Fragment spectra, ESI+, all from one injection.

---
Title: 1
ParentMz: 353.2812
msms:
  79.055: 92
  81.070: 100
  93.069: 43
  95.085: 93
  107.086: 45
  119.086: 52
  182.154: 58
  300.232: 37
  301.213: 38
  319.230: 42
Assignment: Tentative formulas, best first: C20H37N2O3+, score 0.88. The first would be C20H36N2O3 as [M+H]+. Under C20H37N2O3+: fragments: 300.232 C20H30NO+, 182.154 C11H20NO+, 119.086 C9H11+, 107.086 C8H11+, 95.085 C7H11+, 93.069 C7H9+, 81.070 C6H9+, 79.055 C6H7+. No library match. Retention 180 s.

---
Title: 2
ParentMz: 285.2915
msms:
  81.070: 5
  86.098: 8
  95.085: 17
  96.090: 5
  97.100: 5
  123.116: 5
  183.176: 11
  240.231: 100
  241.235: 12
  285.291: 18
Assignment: [M+H]+ of C17H36N2O; a weak lead is N-[3-(Dimethylamino)propyl]dodecanamide, CCCCCCCCCCCC(=O)NCCCN(C)C or something close to it. Confidence 0.58. Retention 181 s.
Possible structures for C17H36N2O [M+H]+ (probability): N-[3-(Dimethylamino)propyl]dodecanamide, CCCCCCCCCCCC(=O)NCCCN(C)C, p=0.41 | N-[2-(dimethylamino)ethyl]tridecanamide, CCCCCCCCCCCCC(=O)NCCN(C)C, p=0.03 | something else, p=0.56
Peaks: 285.291 precursor | 240.231 C15H30NO+ | 183.176 C12H23O+ | 123.116 C9H15+ | 97.100 C7H13+ | 95.085 C7H11+ | 86.098 C5H12N+ | 81.070 C6H9+

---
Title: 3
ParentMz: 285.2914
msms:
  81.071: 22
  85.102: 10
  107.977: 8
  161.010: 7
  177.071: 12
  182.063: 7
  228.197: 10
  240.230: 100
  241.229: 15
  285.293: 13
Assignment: C17H37N2O+; most likely C17H36N2O as [M+H]+. No structure assigned. Confidence 0.78. Retention 182 s.
Possible structures for C17H36N2O [M+H]+ (probability): N-[3-(Dimethylamino)propyl]dodecanamide, CCCCCCCCCCCC(=O)NCCCN(C)C, p=0.15 | N-[2-(dimethylamino)ethyl]tridecanamide, CCCCCCCCCCCCC(=O)NCCN(C)C, p=0.09 | something else, p=0.76
Peaks: 285.293 precursor | 241.229 C14H29N2O+ | 240.230 C15H30NO+ | 85.102 C6H13+ | 81.071 C6H9+

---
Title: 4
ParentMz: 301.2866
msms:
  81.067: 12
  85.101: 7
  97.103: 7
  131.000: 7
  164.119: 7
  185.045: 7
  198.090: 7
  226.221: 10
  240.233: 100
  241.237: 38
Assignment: C17H37N2O2+; most likely C17H36N2O2 as [M+H]+. No structure assigned. Confidence 0.75. Retention 183 s.
Possible structures (probability): lauramidopropyl dimethylamine oxide, CCCCCCCCCCCC(=O)NCCC[N+](C)(C)[O-] as [M+H]+, p=0.38 | 3-(dodecanoylamino)propyl-hydroxy-dimethylazanium, CCCCCCCCCCCC(=O)NCCC[N+](C)(C)O as [M]+, p=0.10 | N-[3-(1-hydroxyethylamino)propyl]dodecanamide, CCCCCCCCCCCC(=O)NCCCNC(C)O as [M+H]+, p=0.05 | N-[3-(2-hydroxyethylamino)propyl]dodecanamide, CCCCCCCCCCCC(=O)NCCCNCCO as [M+H]+, p=0.04 | something else, p=0.43
Peaks: 240.233 C15H30NO+ | 97.103 C7H13+ | 85.101 C6H13+

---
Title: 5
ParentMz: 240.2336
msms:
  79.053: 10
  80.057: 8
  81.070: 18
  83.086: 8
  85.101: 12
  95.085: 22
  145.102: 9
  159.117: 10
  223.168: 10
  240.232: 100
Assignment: Ion formula probably C15H30NO+. A better scan would help confirm this. Retention 185 s.

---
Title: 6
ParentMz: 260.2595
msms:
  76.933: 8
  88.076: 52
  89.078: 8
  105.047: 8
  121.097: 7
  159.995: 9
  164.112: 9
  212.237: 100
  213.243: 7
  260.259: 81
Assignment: Ion formula probably C15H34NO2+. Confidence 0.79. Retention 186 s.
Possible structures for C15H30O2 [M+NH4]+ (probability): Pentadecanoic acid, CCCCCCCCCCCCCCC(=O)O, p=0.30 | Methyl tetradecanoate, CCCCCCCCCCCCCC(=O)OC, p=0.05 | something else, p=0.65
Peaks: 260.259 precursor | 212.237 C14H30N+ | 88.076 C4H10NO+

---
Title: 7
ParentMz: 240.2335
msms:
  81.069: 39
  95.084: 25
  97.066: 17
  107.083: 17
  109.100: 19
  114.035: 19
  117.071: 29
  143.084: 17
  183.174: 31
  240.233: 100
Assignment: Ion formula probably C15H30NO+. A better scan would help confirm this. Retention 186 s.

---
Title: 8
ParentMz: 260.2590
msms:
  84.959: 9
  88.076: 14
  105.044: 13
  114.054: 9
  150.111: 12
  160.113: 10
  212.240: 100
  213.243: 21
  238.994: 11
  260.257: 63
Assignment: The ion is C15H34NO2+. A better scan would help confirm this. Confidence 0.93. Retention 187 s.
Possible structures for C15H30O2 [M+NH4]+ (probability): Pentadecanoic acid, CCCCCCCCCCCCCCC(=O)O, p=0.30 | Methyl tetradecanoate, CCCCCCCCCCCCCC(=O)OC, p=0.08 | something else, p=0.62
Peaks: 260.257 precursor | 212.240 C14H30N+ | 88.076 C4H10NO+

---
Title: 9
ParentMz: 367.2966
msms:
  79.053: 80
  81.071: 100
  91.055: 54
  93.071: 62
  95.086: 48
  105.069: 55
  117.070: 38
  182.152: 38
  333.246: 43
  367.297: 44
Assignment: Tentative formulas, best first: C21H39N2O3+, score 0.89. The first would be C21H38N2O3 as [M+H]+. Under C21H39N2O3+: peaks explained: 182.152 C11H20NO+, 117.070 C9H9+, 105.069 C8H9+, 95.086 C7H11+, 93.071 C7H9+, 91.055 C7H7+, 81.071 C6H9+, 79.053 C6H7+. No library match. Retention 188 s.

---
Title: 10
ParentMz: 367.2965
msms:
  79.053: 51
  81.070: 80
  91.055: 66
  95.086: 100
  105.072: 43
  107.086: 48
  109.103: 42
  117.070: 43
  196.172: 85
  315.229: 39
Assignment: Fragments with one fitting formula: 107.086 C8H11+. Tentative formulas, best first: C21H39N2O3+, score 0.44. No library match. Retention 189 s.

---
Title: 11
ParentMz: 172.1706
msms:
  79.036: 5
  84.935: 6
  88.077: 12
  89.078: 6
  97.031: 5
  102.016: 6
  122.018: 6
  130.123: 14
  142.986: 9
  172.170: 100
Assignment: Ion formula probably C10H22NO+. Retention 194 s.

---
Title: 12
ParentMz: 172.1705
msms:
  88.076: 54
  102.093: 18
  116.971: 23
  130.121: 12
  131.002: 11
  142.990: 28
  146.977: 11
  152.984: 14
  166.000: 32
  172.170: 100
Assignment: Ion formula probably C10H22NO+. Retention 195 s.

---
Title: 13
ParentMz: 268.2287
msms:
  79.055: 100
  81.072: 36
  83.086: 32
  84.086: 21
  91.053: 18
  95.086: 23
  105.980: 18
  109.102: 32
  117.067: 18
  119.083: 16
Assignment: The ion is C16H30NO2+. Retention 207 s.

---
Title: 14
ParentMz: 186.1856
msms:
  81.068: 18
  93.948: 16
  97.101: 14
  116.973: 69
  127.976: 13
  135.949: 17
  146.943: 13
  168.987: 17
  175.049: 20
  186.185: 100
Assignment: The ion is C11H24NO+. A better scan would help confirm this. Some main peaks are unassigned, so the spectrum may be mixed. Retention 209 s.

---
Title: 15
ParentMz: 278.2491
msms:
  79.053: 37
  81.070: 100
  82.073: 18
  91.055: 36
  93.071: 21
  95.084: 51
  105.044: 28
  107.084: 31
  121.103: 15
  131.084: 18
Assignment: Ion formula probably C18H32NO+. Confidence 0.73. Retention 214 s.
Peaks: 121.103 C9H13+ | 107.084 C8H11+ | 95.084 C7H11+ | 93.071 C7H9+ | 91.055 C7H7+ | 81.070 C6H9+ | 79.053 C6H7+

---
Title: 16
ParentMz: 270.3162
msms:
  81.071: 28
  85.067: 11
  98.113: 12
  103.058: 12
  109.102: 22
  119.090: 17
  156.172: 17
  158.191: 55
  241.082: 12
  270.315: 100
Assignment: Ion formula probably C18H40N+. Retention 214 s.

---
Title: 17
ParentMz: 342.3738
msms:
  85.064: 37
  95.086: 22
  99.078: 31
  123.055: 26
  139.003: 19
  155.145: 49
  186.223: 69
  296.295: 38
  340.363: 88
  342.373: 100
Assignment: No formula scored well. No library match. Retention 218 s.

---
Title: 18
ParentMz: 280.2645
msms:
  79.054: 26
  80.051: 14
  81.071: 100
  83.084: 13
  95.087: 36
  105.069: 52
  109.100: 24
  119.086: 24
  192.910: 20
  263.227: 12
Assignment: Tentatively the lipid FA 18:2 amide (C18H33NO, [M+H]+). Confidence 0.57. Retention 221 s.
Peaks: 119.086 C9H11+ | 109.100 C8H13+ | 105.069 C8H9+ | 95.087 C7H11+ | 83.084 C6H11+ | 81.071 C6H9+ | 80.051 C5H6N+ | 79.054 C6H7+

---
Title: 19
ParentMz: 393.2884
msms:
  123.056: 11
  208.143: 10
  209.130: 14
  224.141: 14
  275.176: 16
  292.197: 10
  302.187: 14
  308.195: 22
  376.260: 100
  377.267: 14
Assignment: Tentatively CC(C)(C)C(=O)Nc1cc(NC(=O)C(C)(C)C)cc(NC(=O)C(C)(C)C)c1 (C21H33N3O3, [M+NH4]+). A better scan would help confirm this. Confidence 0.59. Retention 222 s.
Possible structures for C21H33N3O3 [M+NH4]+ (probability): CC(C)(C)C(=O)Nc1cc(NC(=O)C(C)(C)C)cc(NC(=O)C(C)(C)C)c1, p=0.59 | N-[3,5-bis(2-methylbutanoylamino)phenyl]-2-methylbutanamide, CCC(C)C(=O)Nc1cc(NC(=O)C(C)CC)cc(NC(=O)C(C)CC)c1, p=0.04 | something else, p=0.37
Peaks: 376.260 C21H34N3O3+ | 308.195 C16H26N3O3+ | 275.176 C16H23N2O2+ | 224.141 C11H18N3O2+ | 209.130 C11H17N2O2+ | 208.143 C11H18N3O+ | 123.056 C6H7N2O+

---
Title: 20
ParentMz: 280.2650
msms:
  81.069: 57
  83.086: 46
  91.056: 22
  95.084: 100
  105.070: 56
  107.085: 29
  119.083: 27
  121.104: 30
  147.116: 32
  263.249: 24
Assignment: Ion formula probably C18H34NO+. Confidence 0.69. Retention 223 s.
Peaks: 147.116 C11H15+ | 107.085 C8H11+ | 105.070 C8H9+ | 95.084 C7H11+ | 91.056 C7H7+ | 83.086 C6H11+ | 81.069 C6H9+

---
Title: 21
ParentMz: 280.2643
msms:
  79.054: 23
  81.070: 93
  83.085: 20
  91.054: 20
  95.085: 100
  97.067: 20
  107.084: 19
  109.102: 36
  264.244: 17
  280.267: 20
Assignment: Ion formula probably C18H34NO+. Confidence 0.69. Retention 224 s.
Peaks: 280.267 precursor | 109.102 C8H13+ | 97.067 C6H9O+ | 95.085 C7H11+ | 91.054 C7H7+ | 83.085 C6H11+ | 81.070 C6H9+ | 79.054 C6H7+

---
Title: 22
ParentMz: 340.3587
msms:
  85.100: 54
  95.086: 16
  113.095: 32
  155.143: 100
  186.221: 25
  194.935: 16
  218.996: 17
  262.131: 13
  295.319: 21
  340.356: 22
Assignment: Ion formula probably C22H46NO+. Confidence 0.58. Retention 225 s.
Peaks: 340.356 precursor | 186.221 C12H28N+ | 155.143 C10H19O+ | 113.095 C7H13O+ | 95.086 C7H11+ | 85.100 C6H13+

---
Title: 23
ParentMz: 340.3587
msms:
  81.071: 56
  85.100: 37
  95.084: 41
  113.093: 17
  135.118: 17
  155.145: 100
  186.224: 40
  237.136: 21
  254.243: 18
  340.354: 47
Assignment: Fragments with one fitting formula: 135.118 C10H15+, 85.100 C6H13+, 81.071 C6H9+. Tentative formulas, best first: C22H46NO+, score 0.42. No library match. Retention 226 s.

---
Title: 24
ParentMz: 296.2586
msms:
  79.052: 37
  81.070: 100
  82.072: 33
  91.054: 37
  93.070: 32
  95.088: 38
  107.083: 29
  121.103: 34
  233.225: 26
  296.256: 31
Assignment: Ion formula probably C18H34NO2+. Confidence 0.84. Retention 228 s.
Peaks: 296.256 precursor | 233.225 C17H29+ | 93.070 C7H9+ | 91.054 C7H7+ | 81.070 C6H9+ | 79.052 C6H7+

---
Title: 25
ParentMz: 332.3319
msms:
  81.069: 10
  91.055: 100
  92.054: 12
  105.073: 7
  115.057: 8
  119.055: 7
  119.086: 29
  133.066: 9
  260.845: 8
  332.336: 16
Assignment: Likely Benzyl-dimethyl-tetradecylammonium, CCCCCCCCCCCCCC[N+](C)(C)Cc1ccccc1 or a close isomer (C23H42N, [M]+). A better scan would help confirm this. Confidence 0.89. Retention 231 s.
Possible structures for C23H42N [M]+ (probability): Benzyl-dimethyl-tetradecylammonium, CCCCCCCCCCCCCC[N+](C)(C)Cc1ccccc1, p=0.89 | something else, p=0.11
Peaks: 119.086 C9H11+ | 91.055 C7H7+ | 81.069 C6H9+

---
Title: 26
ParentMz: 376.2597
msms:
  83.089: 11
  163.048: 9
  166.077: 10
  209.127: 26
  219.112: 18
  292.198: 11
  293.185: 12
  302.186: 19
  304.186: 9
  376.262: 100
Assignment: C21H34N3O3+; most likely C21H33N3O3 as [M+H]+. No structure assigned. A better scan would help confirm this. Confidence 0.70. Retention 236 s.
Possible structures for C21H33N3O3 [M+H]+ (probability): CC(C)(C)C(=O)Nc1cc(NC(=O)C(C)(C)C)cc(NC(=O)C(C)(C)C)c1, p=0.27 | something else, p=0.73
Peaks: 376.262 precursor | 302.186 C17H24N3O2+ | 293.185 C16H25N2O3+ | 219.112 C12H15N2O2+ | 209.127 C11H17N2O2+

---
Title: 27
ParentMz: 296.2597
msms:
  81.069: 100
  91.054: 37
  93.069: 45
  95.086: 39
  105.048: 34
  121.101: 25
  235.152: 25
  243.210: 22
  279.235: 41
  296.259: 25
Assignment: Ion formula probably C18H34NO2+. Confidence 0.87. Retention 238 s.
Peaks: 296.259 precursor | 279.235 C18H31O2+ | 243.210 C18H27+ | 121.101 C9H13+ | 95.086 C7H11+ | 93.069 C7H9+ | 91.054 C7H7+ | 81.069 C6H9+

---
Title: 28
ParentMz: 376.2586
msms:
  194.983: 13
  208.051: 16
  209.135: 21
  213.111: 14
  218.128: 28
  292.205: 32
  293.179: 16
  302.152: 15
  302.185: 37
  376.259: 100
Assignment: C21H34N3O3+; most likely C21H33N3O3 as [M+H]+. No structure assigned. Retention 239 s.

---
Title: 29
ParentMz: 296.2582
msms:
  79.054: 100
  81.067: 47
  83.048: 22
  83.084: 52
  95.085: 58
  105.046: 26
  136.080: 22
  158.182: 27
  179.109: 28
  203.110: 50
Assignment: The ion is C18H34NO2+. Some main peaks are unassigned, so the spectrum may be mixed. Retention 239 s.

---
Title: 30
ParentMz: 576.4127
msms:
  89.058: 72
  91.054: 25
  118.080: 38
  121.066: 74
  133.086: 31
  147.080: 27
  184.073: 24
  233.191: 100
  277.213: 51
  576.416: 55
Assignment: Ion formula probably C30H58NO9+. A better scan would help confirm this. Confidence 0.79. Retention 240 s.
Possible structures for C30H54O9 [M+NH4]+ (probability): CCCCCCCCc1ccc(OCCOCCOCCOCCOCCOCCOCCOCCO)cc1, p=0.28 | CCCCCCCCOCCOCCOCCOCCOCCOCCOCCOCCOc1ccccc1, p=0.03 | something else, p=0.69
Peaks: 576.416 precursor | 233.191 C16H25O+ | 147.080 C10H11O+ | 133.086 C6H13O3+ | 121.066 C8H9O+ | 91.054 C7H7+ | 89.058 C4H9O2+

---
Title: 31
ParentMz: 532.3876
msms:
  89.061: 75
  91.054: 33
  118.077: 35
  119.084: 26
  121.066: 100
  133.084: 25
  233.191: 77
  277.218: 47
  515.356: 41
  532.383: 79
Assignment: Fragments with one fitting formula: 89.061 C4H9O2+. No formula scored well. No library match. Retention 240 s.

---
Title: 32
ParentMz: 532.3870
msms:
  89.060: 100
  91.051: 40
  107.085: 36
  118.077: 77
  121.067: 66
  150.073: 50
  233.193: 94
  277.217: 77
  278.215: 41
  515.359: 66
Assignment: Mass differences fit NH3 to 515.359. Fragments with one fitting formula: 89.060 C4H9O2+. No formula scored well. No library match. Retention 242 s.

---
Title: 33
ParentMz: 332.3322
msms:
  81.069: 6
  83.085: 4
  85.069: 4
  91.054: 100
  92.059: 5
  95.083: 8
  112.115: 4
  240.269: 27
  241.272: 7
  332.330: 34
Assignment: [M]+ of C23H42N; a weak lead is Benzyl-dimethyl-tetradecylammonium, CCCCCCCCCCCCCC[N+](C)(C)Cc1ccccc1 or something close to it. A better scan would help confirm this. Confidence 0.53. Retention 247 s.
Possible structures for C23H42N [M]+ (probability): Benzyl-dimethyl-tetradecylammonium, CCCCCCCCCCCCCC[N+](C)(C)Cc1ccccc1, p=0.53 | something else, p=0.47
Peaks: 332.330 precursor | 240.269 C16H34N+ | 91.054 C7H7+ | 83.085 C6H11+ | 81.069 C6H9+

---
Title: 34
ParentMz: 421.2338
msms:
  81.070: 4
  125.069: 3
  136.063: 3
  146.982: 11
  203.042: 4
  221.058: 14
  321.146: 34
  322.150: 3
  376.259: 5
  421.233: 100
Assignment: Tentatively Tri(butoxyethyl)phosphate, CCCCOCCOP(=O)(OCCOCCCC)OCCOCCCC (C18H39O7P, [M+Na]+). Confidence 0.61. Retention 248 s.
Possible structures for C18H39O7P [M+Na]+ (probability): Tri(butoxyethyl)phosphate, CCCCOCCOP(=O)(OCCOCCCC)OCCOCCCC, p=0.76 | something else, p=0.24
Peaks: 421.233 precursor | 321.146 C12H27NaO6P+ | 146.982 C2H5NaO4P+ | 81.070 C6H9+

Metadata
Acquired on: maXis
Study design: Mice were infected with Leishmania major in the footpad, and infected and uninfected footpad tissue was collected to profile host metabolite changes in cutaneous leishmaniasis. Tissue was extracted with aqueous and organic solvents and analysed by untargeted LC-MS/MS.
Method: aqueous extract
Run type: blank
Dataset: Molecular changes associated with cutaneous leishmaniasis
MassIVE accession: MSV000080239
